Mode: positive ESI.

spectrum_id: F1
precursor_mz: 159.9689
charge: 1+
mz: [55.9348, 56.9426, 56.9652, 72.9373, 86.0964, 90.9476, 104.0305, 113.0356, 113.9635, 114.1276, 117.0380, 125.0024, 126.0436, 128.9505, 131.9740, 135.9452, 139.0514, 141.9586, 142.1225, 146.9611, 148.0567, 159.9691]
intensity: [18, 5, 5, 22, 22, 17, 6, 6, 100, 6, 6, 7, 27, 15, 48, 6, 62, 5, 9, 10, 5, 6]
Likely iron adduct ion: FeC3H6NO3+. Estimated probability 0.97. Retention time: 35 s.

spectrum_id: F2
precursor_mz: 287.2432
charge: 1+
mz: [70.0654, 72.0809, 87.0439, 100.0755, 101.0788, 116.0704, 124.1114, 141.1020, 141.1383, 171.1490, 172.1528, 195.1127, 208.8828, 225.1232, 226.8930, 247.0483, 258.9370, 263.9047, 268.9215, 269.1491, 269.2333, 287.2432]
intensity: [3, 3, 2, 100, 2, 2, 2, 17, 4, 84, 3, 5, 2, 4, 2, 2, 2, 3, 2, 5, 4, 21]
assignment: [null, null, null, "C5H10NO+ (piece *CCCNC(C)=O)", null, null, null, "C7H13N2O+", "C8H17N2+", "C9H19N2O+ (piece *CCCCNCCCNC(C)=O)", null, null, null, null, null, null, null, null, null, null, null, "C14H31N4O2+ (precursor)"]
Likely N1,N12-Diacetylspermine, CC(=O)NCCCNCCCCNCCCNC(C)=O (C14H30N4O2, [M+H]+). Estimated probability 0.71. Retention time: 28 s.
Chance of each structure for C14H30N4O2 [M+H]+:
- 71% N1,N12-Diacetylspermine, CC(=O)NCCCNCCCCNCCCNC(C)=O
- 29% something else

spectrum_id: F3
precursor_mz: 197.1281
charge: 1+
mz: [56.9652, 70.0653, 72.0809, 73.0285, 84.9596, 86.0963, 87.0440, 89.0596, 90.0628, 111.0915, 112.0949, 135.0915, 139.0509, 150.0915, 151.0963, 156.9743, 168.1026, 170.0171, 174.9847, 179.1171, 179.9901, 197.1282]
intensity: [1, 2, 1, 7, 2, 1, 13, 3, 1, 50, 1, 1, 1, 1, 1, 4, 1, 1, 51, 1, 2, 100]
assignment: [null, null, null, "C3H5O2+", null, null, "C4H7O2+", null, null, "C6H11N2+ (C4H6O2 lost)", null, null, null, null, null, null, null, null, null, null, null, "C10H17N2O2+ (precursor)"]
Best ion formula, uncertain: C10H17N2O2+. Estimated probability 0.51. Retention time: 35 s.

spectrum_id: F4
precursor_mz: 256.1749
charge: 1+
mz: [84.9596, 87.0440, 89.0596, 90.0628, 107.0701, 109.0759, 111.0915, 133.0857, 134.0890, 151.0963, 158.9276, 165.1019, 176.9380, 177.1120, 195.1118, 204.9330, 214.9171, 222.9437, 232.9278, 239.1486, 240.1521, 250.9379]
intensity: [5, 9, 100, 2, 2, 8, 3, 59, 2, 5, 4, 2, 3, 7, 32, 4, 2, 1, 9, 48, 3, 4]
assignment: [null, "C4H7O2+", "C4H9O2+", null, null, null, null, null, null, "C6H15O4+", null, null, null, "C8H17O4+ (C2H9NO2 lost)", null, null, null, null, null, "C10H23O6+ (NH3 lost)", null, null]
Likely pentaethylene glycol, OCCOCCOCCOCCOCCO or a close isomer (C10H22O6, [M+NH4]+). Estimated probability 0.72. Retention time: 33 s.
Chance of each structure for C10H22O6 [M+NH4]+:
- 44% pentaethylene glycol, OCCOCCOCCOCCOCCO
- 56% something else

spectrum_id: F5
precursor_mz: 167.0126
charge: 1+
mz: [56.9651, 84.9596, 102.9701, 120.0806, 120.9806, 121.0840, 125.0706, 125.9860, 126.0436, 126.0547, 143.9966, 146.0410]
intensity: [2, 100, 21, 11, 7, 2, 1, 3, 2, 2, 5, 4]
Likely calcium adduct ion: CaC5H7N2O2+. Estimated probability 0.86. Retention time: 35 s.

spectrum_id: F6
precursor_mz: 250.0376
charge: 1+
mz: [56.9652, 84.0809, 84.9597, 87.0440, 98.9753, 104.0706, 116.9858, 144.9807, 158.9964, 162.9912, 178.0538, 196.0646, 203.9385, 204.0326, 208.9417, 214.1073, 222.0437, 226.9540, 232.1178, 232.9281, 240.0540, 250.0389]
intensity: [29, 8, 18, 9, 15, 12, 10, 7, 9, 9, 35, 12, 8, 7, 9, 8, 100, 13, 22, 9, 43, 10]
Likely calcium adduct ion: CaC10H12NO4+. Estimated probability 0.63. Retention time: 32 s.

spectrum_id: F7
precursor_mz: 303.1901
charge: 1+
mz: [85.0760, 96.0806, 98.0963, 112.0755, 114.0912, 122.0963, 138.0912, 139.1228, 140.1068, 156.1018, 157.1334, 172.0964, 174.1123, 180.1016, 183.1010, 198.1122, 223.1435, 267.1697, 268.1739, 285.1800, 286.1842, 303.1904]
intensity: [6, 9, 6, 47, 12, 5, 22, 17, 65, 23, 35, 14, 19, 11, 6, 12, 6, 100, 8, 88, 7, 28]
assignment: ["C4H9N2+", "C6H10N+", "C6H12N+", "C6H10NO+", "C6H12NO+", "C8H12N+", "C8H12NO+", "C8H15N2+", "C8H14NO+", "C8H14NO2+", "C8H17N2O+", "C8H14NO3+", "C8H16NO3+", null, "C10H15O3+", "C10H16NO3+", "C12H19N2O2+ (C2H8O3 lost)", "C14H23N2O3+ (2 H2O lost)", null, "C14H25N2O4+ (H2O lost)", null, "C14H27N2O5+ (precursor)"]
Best ion formula, uncertain: C14H27N2O5+. This scan alone may not settle the call. Estimated probability 0.77. Retention time: 32 s.

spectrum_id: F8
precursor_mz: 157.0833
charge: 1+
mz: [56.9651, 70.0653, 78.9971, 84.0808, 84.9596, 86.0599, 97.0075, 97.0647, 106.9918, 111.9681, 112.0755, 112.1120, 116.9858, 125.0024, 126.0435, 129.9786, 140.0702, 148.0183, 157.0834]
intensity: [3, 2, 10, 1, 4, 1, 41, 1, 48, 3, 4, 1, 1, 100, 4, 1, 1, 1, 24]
Best ion formula, uncertain: C6H14NaO3+. This scan alone may not settle the call. Some main peaks are unassigned, so the spectrum may be mixed. Retention time: 33 s.

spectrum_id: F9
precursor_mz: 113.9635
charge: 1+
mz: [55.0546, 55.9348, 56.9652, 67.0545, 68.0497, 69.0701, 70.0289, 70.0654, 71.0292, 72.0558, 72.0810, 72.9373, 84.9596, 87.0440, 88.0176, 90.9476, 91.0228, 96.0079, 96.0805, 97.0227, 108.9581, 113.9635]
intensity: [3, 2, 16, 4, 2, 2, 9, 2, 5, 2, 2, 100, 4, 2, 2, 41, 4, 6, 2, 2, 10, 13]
Likely iron adduct ion: FeC2H4NO+. Estimated probability 0.97. Retention time: 30 s.

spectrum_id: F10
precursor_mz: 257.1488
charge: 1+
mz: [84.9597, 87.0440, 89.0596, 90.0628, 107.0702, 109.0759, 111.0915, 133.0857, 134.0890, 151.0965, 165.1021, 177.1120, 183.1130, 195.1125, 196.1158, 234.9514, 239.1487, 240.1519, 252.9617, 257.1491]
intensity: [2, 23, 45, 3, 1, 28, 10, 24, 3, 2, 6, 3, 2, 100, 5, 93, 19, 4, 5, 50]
assignment: [null, "C4H7O2+", "C4H9O2+", null, null, "C6H9N2+", "C6H11N2+", null, null, null, "C9H13N2O+ (C3H8O3 lost)", null, null, "C10H15N2O2+ (C2H6O2 lost)", null, null, null, null, null, "C12H21N2O4+ (precursor)"]
C12H21N2O4+; most likely C12H20N2O4 as [M+H]+. No structure assigned. This scan alone may not settle the call. Estimated probability 0.76. Retention time: 32 s.

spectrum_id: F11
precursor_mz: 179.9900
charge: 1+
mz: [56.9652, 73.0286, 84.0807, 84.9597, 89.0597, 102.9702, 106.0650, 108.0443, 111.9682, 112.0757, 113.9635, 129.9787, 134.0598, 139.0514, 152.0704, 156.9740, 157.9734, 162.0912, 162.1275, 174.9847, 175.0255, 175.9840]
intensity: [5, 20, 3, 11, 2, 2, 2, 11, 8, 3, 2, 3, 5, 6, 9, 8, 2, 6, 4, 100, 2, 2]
Likely inorganic or metal-containing ion. This scan alone may not settle the call. Estimated probability 0.78. Retention time: 36 s.

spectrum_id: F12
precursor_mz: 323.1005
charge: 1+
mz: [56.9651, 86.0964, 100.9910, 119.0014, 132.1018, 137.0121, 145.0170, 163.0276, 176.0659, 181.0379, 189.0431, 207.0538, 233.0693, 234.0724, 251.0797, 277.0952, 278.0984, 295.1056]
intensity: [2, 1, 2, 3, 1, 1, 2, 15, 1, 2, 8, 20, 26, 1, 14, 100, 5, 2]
Likely metal adduct ion. Estimated probability 0.51. Retention time: 34 s.

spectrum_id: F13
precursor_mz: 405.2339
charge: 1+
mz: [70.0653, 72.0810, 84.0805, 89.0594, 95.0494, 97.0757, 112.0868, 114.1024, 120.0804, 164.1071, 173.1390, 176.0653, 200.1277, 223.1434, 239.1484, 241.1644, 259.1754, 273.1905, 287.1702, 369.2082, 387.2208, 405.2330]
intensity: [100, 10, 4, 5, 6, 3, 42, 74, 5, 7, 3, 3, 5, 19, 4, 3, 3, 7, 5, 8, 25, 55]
assignment: ["C4H8N+", "C4H10N+", null, "C4H9O2+", "C6H7O+", null, "C5H10N3+", "C5H12N3+", "C8H10N+", "C10H14NO+", null, null, "C10H18NO3+", "C12H19N2O2+", "C10H23O6+", null, null, null, "C12H23N4O4+", null, null, "C17H33N4O7+ (precursor)"]
C17H33N4O7+; most likely C17H32N4O7 as [M+H]+. No structure assigned. This scan alone may not settle the call. Estimated probability 0.85. Retention time: 31 s.

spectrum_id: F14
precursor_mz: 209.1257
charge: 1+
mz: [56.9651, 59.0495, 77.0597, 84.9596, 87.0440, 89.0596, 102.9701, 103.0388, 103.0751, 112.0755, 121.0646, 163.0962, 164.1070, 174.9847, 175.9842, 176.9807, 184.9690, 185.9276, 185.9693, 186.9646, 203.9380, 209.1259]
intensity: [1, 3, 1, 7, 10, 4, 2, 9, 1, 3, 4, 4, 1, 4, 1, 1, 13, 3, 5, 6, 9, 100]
Ion formula C9H18N2NaO2+; adduct and structure open. This ion alone may not settle the call. Retention time: 35 s.

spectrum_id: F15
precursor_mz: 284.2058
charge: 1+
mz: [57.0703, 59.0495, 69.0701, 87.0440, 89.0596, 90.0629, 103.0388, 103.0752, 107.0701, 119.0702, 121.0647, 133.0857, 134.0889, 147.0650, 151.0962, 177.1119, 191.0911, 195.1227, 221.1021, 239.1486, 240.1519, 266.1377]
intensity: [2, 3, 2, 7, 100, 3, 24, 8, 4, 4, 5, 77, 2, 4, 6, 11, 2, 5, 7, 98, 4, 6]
assignment: [null, null, null, "C4H7O2+", "C4H9O2+", null, "C4H7O3+", "C5H11O2+", null, null, "C8H9O+", null, null, null, "C6H15O4+", null, null, "C8H19O5+ (C4H11NO lost)", null, "C10H23O6+ (C2H7N lost)", null, null]
[M+NH4]+ of C12H26O6; best candidate, uncertain: 3,6,9,12,15-Pentaoxaheptadecan-1-ol, CCOCCOCCOCCOCCOCCO. Estimated probability 0.53. Retention time: 33 s.
Chance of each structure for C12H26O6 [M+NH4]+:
- 53% 3,6,9,12,15-Pentaoxaheptadecan-1-ol, CCOCCOCCOCCOCCOCCO
- 47% something else

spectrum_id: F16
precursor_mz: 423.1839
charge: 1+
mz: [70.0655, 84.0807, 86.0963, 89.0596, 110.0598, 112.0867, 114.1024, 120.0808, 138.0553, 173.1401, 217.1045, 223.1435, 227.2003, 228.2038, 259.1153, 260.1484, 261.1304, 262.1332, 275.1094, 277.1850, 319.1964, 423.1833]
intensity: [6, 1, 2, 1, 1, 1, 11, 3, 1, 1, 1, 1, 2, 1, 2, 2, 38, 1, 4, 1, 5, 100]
Mass differences fit C6H10O5 to 261.1304. Fragments with one fitting formula: 120.0808 C8H10N+, 114.1024 C5H12N3+, 70.0655 C4H8N+. Possible markers: 70.0655 (proline immonium). Candidate ion formulas, none certain: C23H27N4O2S+ (score 0.21, explains 90%). Retention time: 30 s.

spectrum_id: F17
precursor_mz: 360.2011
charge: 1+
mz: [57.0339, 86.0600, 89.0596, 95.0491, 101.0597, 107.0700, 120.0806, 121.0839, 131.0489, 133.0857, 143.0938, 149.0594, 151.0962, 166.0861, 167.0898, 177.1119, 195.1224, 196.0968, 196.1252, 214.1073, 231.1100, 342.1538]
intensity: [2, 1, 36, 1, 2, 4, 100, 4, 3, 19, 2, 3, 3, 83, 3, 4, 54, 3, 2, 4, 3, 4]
Candidate ion formulas, none certain: C17H30NO7+ (score 0.81, explains 91%). Top candidate: [M+NH4]+ of C17H26O7. Assuming C17H30NO7+: fragment formulas: 214.1073 C10H16NO4+, 195.1224 C8H19O5+, 166.0861 C9H12NO2+, 89.0596 C4H9O2+. Retention time: 30 s.

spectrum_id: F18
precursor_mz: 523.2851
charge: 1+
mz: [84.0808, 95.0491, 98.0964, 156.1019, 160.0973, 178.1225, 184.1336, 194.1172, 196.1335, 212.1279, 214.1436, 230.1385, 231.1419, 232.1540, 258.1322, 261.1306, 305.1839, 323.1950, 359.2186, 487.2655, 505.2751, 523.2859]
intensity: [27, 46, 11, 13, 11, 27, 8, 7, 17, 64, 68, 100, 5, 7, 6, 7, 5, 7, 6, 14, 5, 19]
Mass differences fit 2 H2O to 487.2655. Fragments with one fitting formula: 160.0973 C7H14NO3+, 156.1019 C8H14NO2+, 98.0964 C6H12N+, 95.0491 C6H7O+, 84.0808 C5H10N+. Possible markers: 84.0808 (lysine or pipecolate immonium). Retention time: 33 s.

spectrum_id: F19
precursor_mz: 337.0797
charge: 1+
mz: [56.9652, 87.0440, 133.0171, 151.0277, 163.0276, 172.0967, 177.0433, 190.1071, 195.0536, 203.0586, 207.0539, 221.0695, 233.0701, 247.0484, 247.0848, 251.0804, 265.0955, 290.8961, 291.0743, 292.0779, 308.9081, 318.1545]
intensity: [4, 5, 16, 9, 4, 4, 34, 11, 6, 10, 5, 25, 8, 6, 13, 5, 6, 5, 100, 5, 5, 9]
Likely metal adduct ion. Estimated probability 0.57. Retention time: 34 s.

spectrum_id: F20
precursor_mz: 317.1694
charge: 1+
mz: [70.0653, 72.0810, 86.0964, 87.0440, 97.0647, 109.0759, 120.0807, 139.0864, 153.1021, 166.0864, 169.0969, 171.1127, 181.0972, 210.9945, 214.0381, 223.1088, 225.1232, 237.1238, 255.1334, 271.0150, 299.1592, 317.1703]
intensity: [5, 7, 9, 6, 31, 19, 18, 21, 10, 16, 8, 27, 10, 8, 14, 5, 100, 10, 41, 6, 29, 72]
assignment: ["C4H8N+", "C4H10N+", "C5H12N+", "C4H7O2+", "C6H9O+", "C6H9N2+", "C8H10N+", "C7H11N2O+", "C8H13N2O+", "C9H12NO2+", "C8H13N2O2+", "C8H15N2O2+", "C9H13N2O2+", null, null, null, "C11H17N2O3+ (C3H8O3 lost)", "C12H17N2O3+ (C2H8O3 lost)", "C12H19N2O4+ (C2H6O2 lost)", null, "C14H23N2O5+ (H2O lost)", "C14H25N2O6+ (precursor)"]
Best ion formula, uncertain: C14H25N2O6+. This scan alone may not settle the call. Estimated probability 0.73. Retention time: 29 s.

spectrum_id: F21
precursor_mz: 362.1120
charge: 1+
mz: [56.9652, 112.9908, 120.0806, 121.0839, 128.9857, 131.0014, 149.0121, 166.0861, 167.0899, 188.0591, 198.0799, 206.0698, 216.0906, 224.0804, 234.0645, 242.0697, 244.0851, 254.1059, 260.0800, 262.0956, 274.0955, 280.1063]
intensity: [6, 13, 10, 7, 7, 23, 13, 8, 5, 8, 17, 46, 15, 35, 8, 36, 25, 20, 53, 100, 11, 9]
Likely metal adduct ion. Estimated probability 0.56. Retention time: 29 s.

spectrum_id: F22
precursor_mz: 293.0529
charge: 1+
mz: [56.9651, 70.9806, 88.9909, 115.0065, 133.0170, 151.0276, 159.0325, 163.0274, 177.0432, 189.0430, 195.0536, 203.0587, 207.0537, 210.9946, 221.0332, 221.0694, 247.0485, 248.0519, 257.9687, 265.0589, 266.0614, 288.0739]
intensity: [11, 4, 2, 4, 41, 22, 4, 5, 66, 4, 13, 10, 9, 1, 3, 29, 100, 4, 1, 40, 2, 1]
Likely calcium adduct ion: CaC9H17O8+. Estimated probability 0.74. Retention time: 30 s.

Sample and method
Sample origin: Homo sapiens
MS platform: Q Exactive
Study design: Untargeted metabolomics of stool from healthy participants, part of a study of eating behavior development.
Method: C18 RP-UHPLC, Q Exactive, positive mode
Extract: ethanol-water (9:1)
Clinical group: healthy
Material: stool
Dataset: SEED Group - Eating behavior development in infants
